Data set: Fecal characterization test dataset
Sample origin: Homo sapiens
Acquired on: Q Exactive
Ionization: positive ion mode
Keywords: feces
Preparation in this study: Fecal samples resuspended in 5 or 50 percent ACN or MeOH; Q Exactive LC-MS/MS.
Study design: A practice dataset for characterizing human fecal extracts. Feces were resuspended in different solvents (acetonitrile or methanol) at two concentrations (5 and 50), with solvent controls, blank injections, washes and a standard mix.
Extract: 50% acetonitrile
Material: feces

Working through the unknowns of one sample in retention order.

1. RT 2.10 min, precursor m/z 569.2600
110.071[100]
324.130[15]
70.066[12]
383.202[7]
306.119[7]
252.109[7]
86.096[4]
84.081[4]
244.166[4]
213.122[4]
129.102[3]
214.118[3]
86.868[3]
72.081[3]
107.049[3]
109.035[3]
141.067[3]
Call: Low-mass fragments fit 110.071 C5H8N3+, 70.066 C4H8N+. No confident formula. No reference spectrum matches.

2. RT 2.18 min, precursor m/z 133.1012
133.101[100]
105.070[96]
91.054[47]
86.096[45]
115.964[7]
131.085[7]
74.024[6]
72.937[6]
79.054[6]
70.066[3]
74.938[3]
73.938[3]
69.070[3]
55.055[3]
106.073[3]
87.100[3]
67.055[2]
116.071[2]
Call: Neutral losses: C2H4 to 105.070, C3H6 to 91.054. Low-mass fragments fit 131.085 C10H11+, 105.070 C8H9+, 91.054 C7H7+, 79.054 C6H7+. No confident formula. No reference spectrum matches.

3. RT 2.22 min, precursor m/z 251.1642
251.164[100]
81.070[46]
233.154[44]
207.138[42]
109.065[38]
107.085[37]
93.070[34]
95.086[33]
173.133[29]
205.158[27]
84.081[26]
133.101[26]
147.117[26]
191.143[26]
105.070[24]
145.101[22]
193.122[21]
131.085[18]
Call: Neutral losses: H2O to 233.154, CH2O2 to 205.158, C2H4O2 to 191.143. Low-mass fragments fit 173.133 C13H17+, 147.117 C11H15+, 145.101 C11H13+, 133.101 C10H13+, 131.085 C10H11+, 109.065 C7H9O+, 107.085 C8H11+, 105.070 C8H9+, 95.086 C7H11+, 93.070 C7H9+, 84.081 C5H10N+, 81.070 C6H9+. No confident formula. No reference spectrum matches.

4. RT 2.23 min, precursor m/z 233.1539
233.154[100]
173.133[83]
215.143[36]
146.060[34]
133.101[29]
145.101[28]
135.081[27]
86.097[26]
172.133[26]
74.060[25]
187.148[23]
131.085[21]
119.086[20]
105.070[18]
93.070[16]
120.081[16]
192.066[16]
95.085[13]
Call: Neutral losses: H2O to 215.143, CH2O2 to 187.148, C2H4O2 to 173.133. Low-mass fragments fit 173.133 C13H17+, 145.101 C11H13+, 135.081 C9H11O+, 133.101 C10H13+, 131.085 C10H11+, 119.086 C9H11+, 105.070 C8H9+, 95.085 C7H11+, 93.070 C7H9+, 86.097 C5H12N+. No confident formula. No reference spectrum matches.

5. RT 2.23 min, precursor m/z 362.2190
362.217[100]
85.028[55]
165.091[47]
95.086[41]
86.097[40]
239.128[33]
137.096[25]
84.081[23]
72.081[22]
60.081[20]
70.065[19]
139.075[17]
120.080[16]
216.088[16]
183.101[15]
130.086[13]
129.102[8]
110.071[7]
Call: Low-mass fragments fit 139.075 C8H11O2+, 137.096 C9H13O+, 130.086 C6H12NO2+, 129.102 C6H13N2O+, 120.080 C8H10N+, 110.071 C5H8N3+, 95.086 C7H11+, 86.097 C5H12N+, 85.028 C4H5O2+, 84.081 C5H10N+, 72.081 C4H10N+, 70.065 C4H8N+, 60.081 C3H10N+. No confident formula. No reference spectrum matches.

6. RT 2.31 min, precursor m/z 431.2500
86.097[100] "C5H12N+"
72.081[27] "C4H10N+"
199.180[21] "C11H23N2O+"
70.065[20] "C4H8N+"
171.113[15] "C8H15N2O2+"
84.081[13] "C5H10N+"
129.102[12] "C6H13N2O+"
227.175[10] "C12H23N2O2+"
143.118[8] "C7H15N2O+"
205.082[8] "C7H13N2O5+"
242.150[7] "C11H20N3O3+"
175.037[4]
157.134[4]
84.044[4]
110.072[3]
173.092[3]
201.087[3]
147.113[3]
Call: Tentatively CCC(C)C(N)C(=O)NC(C)C(=O)NC(C(=O)NC(CCC(=O)O)C(=O)O)C(C)C or a related isomer (C19H34N4O7, [M+H]+). Confidence 0.51.

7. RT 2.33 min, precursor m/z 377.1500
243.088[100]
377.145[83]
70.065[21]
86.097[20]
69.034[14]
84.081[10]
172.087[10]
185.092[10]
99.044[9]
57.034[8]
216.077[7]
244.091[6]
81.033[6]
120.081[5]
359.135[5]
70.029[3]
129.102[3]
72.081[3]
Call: Low-mass fragments fit 120.081 C8H10N+, 99.044 C5H7O2+, 86.097 C5H12N+, 84.081 C5H10N+, 81.033 C5H5O+, 70.065 C4H8N+, 69.034 C4H5O+, 57.034 C3H5O+. No confident formula. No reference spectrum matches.

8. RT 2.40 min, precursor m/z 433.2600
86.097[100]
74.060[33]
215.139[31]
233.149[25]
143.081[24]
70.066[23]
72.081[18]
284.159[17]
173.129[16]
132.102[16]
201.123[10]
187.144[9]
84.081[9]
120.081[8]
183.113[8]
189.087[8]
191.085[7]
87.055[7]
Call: Low-mass fragments fit 173.129 C8H17N2O2+, 143.081 C6H11N2O2+, 132.102 C6H14NO2+, 120.081 C8H10N+, 87.055 C3H7N2O+, 86.097 C5H12N+, 84.081 C5H10N+, 74.060 C3H8NO+, 72.081 C4H10N+, 70.066 C4H8N+. No confident formula. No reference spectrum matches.

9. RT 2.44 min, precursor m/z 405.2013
357.181[100] "C20H25N2O4+ (CH4O2 lost)"
86.096[72] "C5H12N+"
198.091[61] "C13H12NO+"
72.081[49] "C4H10N+"
70.065[41] "C4H8N+"
177.054[32] "C10H9O3+"
171.081[31] "C12H11O+"
311.175[29] "C19H23N2O2+ (C2H6O4 lost)"
84.081[29] "C5H10N+"
164.106[27] "C10H14NO+"
136.076[26] "C8H10NO+"
120.081[24] "C8H10N+"
129.102[22] "C6H13N2O+"
210.112[22] "C11H16NO3+"
143.085[21] "C11H11+"
130.086[17] "C6H12NO2+"
387.191[17] "C21H27N2O5+ (H2O lost)"
91.054[16] "C7H7+"
Call: Ion formula C21H29N2O6+; adduct and structure open. A better scan would help confirm this. Confidence 0.92.

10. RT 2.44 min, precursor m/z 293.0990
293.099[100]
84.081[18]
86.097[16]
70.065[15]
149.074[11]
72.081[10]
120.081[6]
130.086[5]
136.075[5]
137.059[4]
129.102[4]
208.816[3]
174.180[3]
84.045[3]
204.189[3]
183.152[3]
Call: Low-mass fragments fit 130.086 C6H12NO2+, 129.102 C6H13N2O+, 86.097 C5H12N+, 84.081 C5H10N+, 84.045 C4H6NO+, 72.081 C4H10N+, 70.065 C4H8N+. Formula candidates: C11H13N6O4+ 0.26. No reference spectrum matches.

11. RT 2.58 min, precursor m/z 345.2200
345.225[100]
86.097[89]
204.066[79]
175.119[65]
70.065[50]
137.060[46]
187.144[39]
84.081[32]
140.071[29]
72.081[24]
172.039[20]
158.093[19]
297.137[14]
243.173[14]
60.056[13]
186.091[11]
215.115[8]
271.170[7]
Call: Low-mass fragments fit 140.071 C7H10NO2+, 86.097 C5H12N+, 84.081 C5H10N+, 72.081 C4H10N+, 70.065 C4H8N+. No confident formula. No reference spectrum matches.

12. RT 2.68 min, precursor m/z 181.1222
121.101[100] "C9H13+ (C2H4O2 lost)"
120.089[18]
119.085[15] "C9H11+ (C2H6O2 lost)"
93.070[12] "C7H9+ (C4H8O2 lost)"
163.112[11] "C11H15O+ (H2O lost)"
181.122[11] "C11H17O2+ (precursor)"
81.070[9] "C6H9+"
135.117[9] "C10H15+ (CH2O2 lost)"
134.104[6]
136.075[6]
107.085[6] "C8H11+ (C3H6O2 lost)"
79.054[6] "C6H7+"
91.054[5] "C7H7+ (C4H10O2 lost)"
135.080[5] "C9H11O+ (C2H6O lost)"
145.101[5] "C11H13+ (2 H2O lost)"
122.105[5]
56.965[4]
92.057[4]
Call: Ion C11H17O2+, likely [M+H]+ of C11H16O2; structure open. Confidence 0.86.

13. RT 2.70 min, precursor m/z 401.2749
86.097[100] "C5H12N+"
72.081[85] "C4H10N+"
70.065[32] "C4H8N+"
84.081[27] "C5H10N+"
171.113[25] "C8H15N2O2+"
143.118[21] "C7H15N2O+"
157.134[18] "C8H17N2O+"
185.129[15] "C9H17N2O2+"
231.170[13] "C11H23N2O3+"
120.081[12] "C8H10N+"
147.113[11] "C6H15N2O2+"
175.119[11] "C6H15N4O2+"
129.102[11] "C6H13N2O+"
107.049[10] "C7H7O+"
217.155[9] "C10H21N2O3+"
136.076[9] "C8H10NO+"
110.071[9] "C5H8N3+"
116.070[8] "C5H10NO2+"
Call: Tentatively CCC(C)C(NC(=O)C(NC(=O)C(C)NC(=O)C(N)C(C)C)C(C)C)C(=O)O or a related isomer (C19H36N4O5, [M+H]+). Confidence 0.51.

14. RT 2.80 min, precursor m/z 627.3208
70.065[100] "C4H8N+"
627.322[63] "C27H48N4NaO11+ (precursor)"
229.154[62] "C11H21N2O3+"
72.081[44] "C4H10N+"
86.096[38] "C5H12N+"
215.139[37] "C10H19N2O3+"
421.243[30]
138.054[17] "C7H8NO2+"
364.221[16] "C17H31N3NaO4+"
196.145[16] "C10H18N3O+"
214.155[14] "C10H20N3O2+"
84.045[12] "C4H6NO+"
224.140[12]
324.187[12] "C25H24+•"
101.071[11] "C4H9N2O+"
136.075[11] "C8H10NO+"
242.149[10] "C11H20N3O3+"
463.253[10]
Call: Ion C27H48N4NaO11+, likely [M+Na]+ of C27H48N4O11; structure open. Another ion of the same compound would help confirm this. Confidence 0.81.

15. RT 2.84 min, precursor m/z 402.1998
402.200[100] "C19H29N3NaO5+ (precursor)"
188.068[42] "C9H11NNaO2+"
358.174[36] "C17H25N3NaO4+ (C2H4O lost)"
255.132[34] "C10H20N2NaO4+"
211.105[29] "C8H16N2NaO3+"
86.097[20] "C5H12N+"
70.065[13] "C4H8N+"
142.047[13] "C4H9NNaO3+"
209.126[12] "C9H18N2NaO2+"
96.042[9] "C3H7NNaO+"
72.081[7] "C4H10N+"
84.081[6] "C5H10N+"
206.055[6]
120.081[5] "C8H10N+"
237.121[5] "C10H18N2NaO3+"
175.119[4]
359.177[3]
299.102[3]
Call: Ion C19H29N3NaO5+, likely [M+Na]+ of C19H29N3O5; structure open. Confidence 0.99.
Candidates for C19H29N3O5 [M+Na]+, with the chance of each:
- Thr-Ile-Phe, CCC(C)C(NC(=O)C(N)C(C)O)C(=O)NC(Cc1ccccc1)C(=O)O 0.11
- not listed 0.89
